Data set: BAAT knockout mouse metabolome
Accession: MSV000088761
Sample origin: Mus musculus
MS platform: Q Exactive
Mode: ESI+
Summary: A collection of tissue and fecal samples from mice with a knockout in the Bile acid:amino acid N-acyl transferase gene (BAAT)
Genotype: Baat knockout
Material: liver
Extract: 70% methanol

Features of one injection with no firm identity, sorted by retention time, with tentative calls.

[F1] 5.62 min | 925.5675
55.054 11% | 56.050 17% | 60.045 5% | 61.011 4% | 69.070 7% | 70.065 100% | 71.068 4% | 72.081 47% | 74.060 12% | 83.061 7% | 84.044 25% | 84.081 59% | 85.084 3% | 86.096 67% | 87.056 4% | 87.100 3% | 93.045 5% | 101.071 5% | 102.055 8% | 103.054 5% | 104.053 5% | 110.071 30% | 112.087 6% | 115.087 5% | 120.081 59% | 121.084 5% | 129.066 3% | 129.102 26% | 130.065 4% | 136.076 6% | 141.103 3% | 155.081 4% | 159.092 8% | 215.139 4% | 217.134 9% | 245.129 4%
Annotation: Fragments with one fitting formula: 136.076 C8H10NO+, 110.071 C5H8N3+, 102.055 C4H8NO2+, 86.096 C5H12N+, 84.081 C5H10N+, 84.044 C4H6NO+, 83.061 C4H7N2+, 74.060 C3H8NO+, 72.081 C4H10N+, 70.065 C4H8N+, 69.070 C5H9+, 56.050 C3H6N+, 55.054 C4H7+.

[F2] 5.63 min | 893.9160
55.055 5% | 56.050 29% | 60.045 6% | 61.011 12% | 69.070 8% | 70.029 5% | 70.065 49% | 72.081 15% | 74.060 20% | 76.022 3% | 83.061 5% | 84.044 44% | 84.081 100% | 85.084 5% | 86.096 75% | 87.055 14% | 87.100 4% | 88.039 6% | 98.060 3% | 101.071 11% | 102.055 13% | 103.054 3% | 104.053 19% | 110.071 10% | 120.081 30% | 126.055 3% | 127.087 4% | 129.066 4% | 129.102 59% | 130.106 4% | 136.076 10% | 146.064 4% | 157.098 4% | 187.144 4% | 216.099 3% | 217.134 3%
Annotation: Fragments with one fitting formula: 136.076 C8H10NO+, 110.071 C5H8N3+, 102.055 C4H8NO2+, 101.071 C4H9N2O+, 88.039 C3H6NO2+, 87.055 C3H7N2O+, 86.096 C5H12N+, 84.081 C5H10N+, 84.044 C4H6NO+, 74.060 C3H8NO+, 72.081 C4H10N+, 70.065 C4H8N+, 70.029 C3H4NO+, 69.070 C5H9+, 60.045 C2H6NO+, 56.050 C3H6N+.

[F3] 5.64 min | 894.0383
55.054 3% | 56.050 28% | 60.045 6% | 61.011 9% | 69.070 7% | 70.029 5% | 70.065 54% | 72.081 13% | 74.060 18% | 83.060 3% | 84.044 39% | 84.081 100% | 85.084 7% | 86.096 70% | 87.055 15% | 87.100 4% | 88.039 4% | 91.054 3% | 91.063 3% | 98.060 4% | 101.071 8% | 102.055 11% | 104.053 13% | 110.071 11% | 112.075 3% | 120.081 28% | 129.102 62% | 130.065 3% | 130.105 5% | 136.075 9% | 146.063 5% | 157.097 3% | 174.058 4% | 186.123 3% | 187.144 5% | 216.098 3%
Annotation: Fragments with one fitting formula: 136.075 C8H10NO+, 110.071 C5H8N3+, 102.055 C4H8NO2+, 101.071 C4H9N2O+, 87.055 C3H7N2O+, 86.096 C5H12N+, 84.081 C5H10N+, 84.044 C4H6NO+, 74.060 C3H8NO+, 72.081 C4H10N+, 70.065 C4H8N+, 69.070 C5H9+, 60.045 C2H6NO+, 56.050 C3H6N+.

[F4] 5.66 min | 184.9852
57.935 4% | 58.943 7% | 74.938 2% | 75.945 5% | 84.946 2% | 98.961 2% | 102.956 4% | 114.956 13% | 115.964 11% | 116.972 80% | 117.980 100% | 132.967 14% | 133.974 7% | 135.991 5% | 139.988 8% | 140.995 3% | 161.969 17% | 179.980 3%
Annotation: Likely inorganic or metal-containing ion. (p = 0.80)

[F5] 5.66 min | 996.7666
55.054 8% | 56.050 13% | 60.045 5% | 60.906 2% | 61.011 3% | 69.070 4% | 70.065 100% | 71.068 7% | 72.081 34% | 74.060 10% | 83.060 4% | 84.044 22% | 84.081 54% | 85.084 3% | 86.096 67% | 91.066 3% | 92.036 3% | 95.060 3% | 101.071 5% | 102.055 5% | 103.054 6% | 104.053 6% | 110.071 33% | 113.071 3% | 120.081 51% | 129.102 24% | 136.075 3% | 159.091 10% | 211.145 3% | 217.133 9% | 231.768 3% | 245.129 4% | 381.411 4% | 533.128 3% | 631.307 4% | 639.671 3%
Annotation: Best ion formula, uncertain: C52H106N3O14+. Another ion of the same compound would help confirm this. (p = 0.52).
Assigned peaks: m/z 55.054 C4H7+; m/z 56.050 C3H6N+; m/z 60.045 C2H6NO+; m/z 69.070 C5H9+; m/z 70.065 C4H8N+; m/z 72.081 C4H10N+; m/z 74.060 C3H8NO+; m/z 83.060 C4H7N2+; m/z 84.044 C4H6NO+; m/z 84.081 C5H10N+; m/z 86.096 C5H12N+; m/z 101.071 C4H9N2O+; m/z 102.055 C4H8NO2+; m/z 103.054 C8H7+; m/z 110.071 C5H8N3+; m/z 159.091 C10H11N2+; m/z 217.133 C13H17N2O+

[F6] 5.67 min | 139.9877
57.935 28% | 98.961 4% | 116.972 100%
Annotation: Likely inorganic or metal-containing ion. (p = 0.80)

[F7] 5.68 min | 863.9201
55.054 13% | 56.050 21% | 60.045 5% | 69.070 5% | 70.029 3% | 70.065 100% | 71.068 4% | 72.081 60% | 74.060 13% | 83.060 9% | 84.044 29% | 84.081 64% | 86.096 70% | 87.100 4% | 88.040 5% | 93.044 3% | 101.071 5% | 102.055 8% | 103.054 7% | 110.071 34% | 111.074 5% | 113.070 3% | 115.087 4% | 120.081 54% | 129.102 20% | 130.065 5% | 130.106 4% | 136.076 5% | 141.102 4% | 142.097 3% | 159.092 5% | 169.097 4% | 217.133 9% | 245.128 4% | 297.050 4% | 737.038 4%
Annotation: Fragments with one fitting formula: 159.092 C10H11N2+, 110.071 C5H8N3+, 103.054 C8H7+, 102.055 C4H8NO2+, 86.096 C5H12N+, 84.081 C5H10N+, 84.044 C4H6NO+, 83.060 C4H7N2+, 74.060 C3H8NO+, 72.081 C4H10N+, 70.065 C4H8N+, 60.045 C2H6NO+, 56.050 C3H6N+, 55.054 C4H7+.

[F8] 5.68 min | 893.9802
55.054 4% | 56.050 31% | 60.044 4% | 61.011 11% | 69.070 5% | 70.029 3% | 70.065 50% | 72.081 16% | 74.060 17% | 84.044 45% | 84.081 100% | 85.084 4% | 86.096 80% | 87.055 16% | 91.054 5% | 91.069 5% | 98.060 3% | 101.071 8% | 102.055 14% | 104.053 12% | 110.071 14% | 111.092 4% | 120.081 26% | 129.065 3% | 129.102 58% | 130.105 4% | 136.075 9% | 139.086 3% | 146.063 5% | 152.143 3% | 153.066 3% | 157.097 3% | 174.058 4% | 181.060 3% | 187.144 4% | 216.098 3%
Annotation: Fragments with one fitting formula: 136.075 C8H10NO+, 110.071 C5H8N3+, 102.055 C4H8NO2+, 101.071 C4H9N2O+, 87.055 C3H7N2O+, 86.096 C5H12N+, 84.081 C5H10N+, 84.044 C4H6NO+, 74.060 C3H8NO+, 72.081 C4H10N+, 70.065 C4H8N+, 69.070 C5H9+, 56.050 C3H6N+.

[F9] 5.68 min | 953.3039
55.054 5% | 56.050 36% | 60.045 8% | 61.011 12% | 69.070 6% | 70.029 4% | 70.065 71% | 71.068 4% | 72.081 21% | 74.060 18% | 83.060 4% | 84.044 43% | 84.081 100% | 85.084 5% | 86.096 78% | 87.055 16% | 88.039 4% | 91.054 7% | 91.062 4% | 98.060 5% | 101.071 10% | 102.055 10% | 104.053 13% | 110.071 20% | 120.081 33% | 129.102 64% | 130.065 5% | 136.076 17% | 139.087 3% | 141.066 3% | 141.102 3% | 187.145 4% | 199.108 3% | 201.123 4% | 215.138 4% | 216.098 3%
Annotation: Fragments with one fitting formula: 136.076 C8H10NO+, 110.071 C5H8N3+, 102.055 C4H8NO2+, 101.071 C4H9N2O+, 91.054 C7H7+, 87.055 C3H7N2O+, 86.096 C5H12N+, 84.081 C5H10N+, 84.044 C4H6NO+, 74.060 C3H8NO+, 72.081 C4H10N+, 70.065 C4H8N+, 69.070 C5H9+, 60.045 C2H6NO+, 56.050 C3H6N+.

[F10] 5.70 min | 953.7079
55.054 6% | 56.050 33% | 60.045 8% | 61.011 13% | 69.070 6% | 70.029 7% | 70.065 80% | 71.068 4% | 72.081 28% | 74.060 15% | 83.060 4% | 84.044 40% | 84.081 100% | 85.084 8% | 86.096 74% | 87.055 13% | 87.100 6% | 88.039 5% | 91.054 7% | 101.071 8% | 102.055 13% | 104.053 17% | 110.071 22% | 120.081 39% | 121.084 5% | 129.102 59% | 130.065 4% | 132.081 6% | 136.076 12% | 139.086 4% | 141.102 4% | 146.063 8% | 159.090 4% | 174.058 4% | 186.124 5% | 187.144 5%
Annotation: Fragments with one fitting formula: 136.076 C8H10NO+, 132.081 C9H10N+, 110.071 C5H8N3+, 102.055 C4H8NO2+, 101.071 C4H9N2O+, 91.054 C7H7+, 88.039 C3H6NO2+, 87.055 C3H7N2O+, 86.096 C5H12N+, 84.081 C5H10N+, 84.044 C4H6NO+, 74.060 C3H8NO+, 72.081 C4H10N+, 70.065 C4H8N+, 70.029 C3H4NO+, 69.070 C5H9+, 60.045 C2H6NO+, 56.050 C3H6N+, 55.054 C4H7+.

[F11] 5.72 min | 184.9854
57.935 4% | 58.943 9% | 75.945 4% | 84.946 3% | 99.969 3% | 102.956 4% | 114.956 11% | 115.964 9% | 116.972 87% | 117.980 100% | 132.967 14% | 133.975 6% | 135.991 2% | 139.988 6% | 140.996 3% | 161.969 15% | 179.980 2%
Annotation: Likely inorganic or metal-containing ion. (p = 0.80)

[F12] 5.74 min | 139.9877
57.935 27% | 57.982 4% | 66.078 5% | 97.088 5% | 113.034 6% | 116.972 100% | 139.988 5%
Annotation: Likely inorganic or metal-containing ion. (p = 0.65)

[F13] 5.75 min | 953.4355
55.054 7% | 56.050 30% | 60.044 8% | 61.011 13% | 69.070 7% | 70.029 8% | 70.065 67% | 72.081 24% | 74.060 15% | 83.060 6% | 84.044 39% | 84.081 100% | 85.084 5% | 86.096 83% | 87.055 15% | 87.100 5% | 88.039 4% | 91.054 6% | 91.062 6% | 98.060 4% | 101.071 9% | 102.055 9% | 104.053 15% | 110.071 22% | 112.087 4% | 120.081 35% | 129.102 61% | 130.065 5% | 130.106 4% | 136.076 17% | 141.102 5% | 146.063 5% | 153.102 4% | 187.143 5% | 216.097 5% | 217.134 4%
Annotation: Fragments with one fitting formula: 136.076 C8H10NO+, 110.071 C5H8N3+, 102.055 C4H8NO2+, 101.071 C4H9N2O+, 91.054 C7H7+, 87.055 C3H7N2O+, 86.096 C5H12N+, 84.081 C5H10N+, 84.044 C4H6NO+, 83.060 C4H7N2+, 74.060 C3H8NO+, 72.081 C4H10N+, 70.065 C4H8N+, 70.029 C3H4NO+, 69.070 C5H9+, 60.044 C2H6NO+, 56.050 C3H6N+, 55.054 C4H7+.

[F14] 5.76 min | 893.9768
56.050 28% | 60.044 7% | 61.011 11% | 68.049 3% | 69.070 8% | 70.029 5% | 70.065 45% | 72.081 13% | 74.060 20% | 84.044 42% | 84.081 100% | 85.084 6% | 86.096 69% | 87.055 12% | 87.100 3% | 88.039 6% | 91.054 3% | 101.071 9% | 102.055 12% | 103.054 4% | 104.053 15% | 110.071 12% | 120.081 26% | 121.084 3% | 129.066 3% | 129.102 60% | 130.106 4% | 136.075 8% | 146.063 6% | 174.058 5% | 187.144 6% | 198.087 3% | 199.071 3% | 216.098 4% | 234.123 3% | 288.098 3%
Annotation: Fragments with one fitting formula: 136.075 C8H10NO+, 110.071 C5H8N3+, 102.055 C4H8NO2+, 101.071 C4H9N2O+, 88.039 C3H6NO2+, 87.055 C3H7N2O+, 86.096 C5H12N+, 84.081 C5H10N+, 84.044 C4H6NO+, 74.060 C3H8NO+, 72.081 C4H10N+, 70.065 C4H8N+, 69.070 C5H9+, 60.044 C2H6NO+, 56.050 C3H6N+.

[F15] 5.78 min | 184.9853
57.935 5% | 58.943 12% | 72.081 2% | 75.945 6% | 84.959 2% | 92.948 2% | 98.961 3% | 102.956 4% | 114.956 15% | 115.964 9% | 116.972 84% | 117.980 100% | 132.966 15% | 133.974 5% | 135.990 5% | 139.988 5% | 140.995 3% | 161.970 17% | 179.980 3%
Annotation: Likely inorganic or metal-containing ion. (p = 0.80)

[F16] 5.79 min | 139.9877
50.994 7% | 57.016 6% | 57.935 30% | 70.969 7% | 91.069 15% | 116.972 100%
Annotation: Likely inorganic or metal-containing ion. (p = 0.65)
